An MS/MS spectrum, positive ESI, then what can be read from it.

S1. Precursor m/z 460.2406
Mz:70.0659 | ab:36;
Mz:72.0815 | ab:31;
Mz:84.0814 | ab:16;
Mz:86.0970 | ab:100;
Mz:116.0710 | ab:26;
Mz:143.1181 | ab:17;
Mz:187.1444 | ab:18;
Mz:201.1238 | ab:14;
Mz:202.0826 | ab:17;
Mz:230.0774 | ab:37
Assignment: Ion formula probably C19H34N5O8+. The call may need more than this one scan. Estimated probability 0.72. Retention time: 523 s.
Peak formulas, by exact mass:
  70.0659 = C4H8N+
  72.0815 = C4H10N+
  84.0814 = C5H10N+
  86.0970 = C5H12N+
  116.0710 = C5H10NO2+
  143.1181 = C7H15N2O+
  187.1444 = C9H19N2O2+
  201.1238 = C9H17N2O3+
  202.0826 = C7H12N3O4+
  230.0774 = C8H12N3O5+

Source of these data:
Source given for the study: C57BL/6
Instrument: Q-Exactive
Preparation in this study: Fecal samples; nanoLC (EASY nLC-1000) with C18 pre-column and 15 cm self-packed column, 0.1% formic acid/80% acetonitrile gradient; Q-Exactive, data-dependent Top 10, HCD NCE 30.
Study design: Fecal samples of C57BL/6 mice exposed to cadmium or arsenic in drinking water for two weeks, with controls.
Sample metadata: method: nanoLC Q-Exactive positive DDA
Data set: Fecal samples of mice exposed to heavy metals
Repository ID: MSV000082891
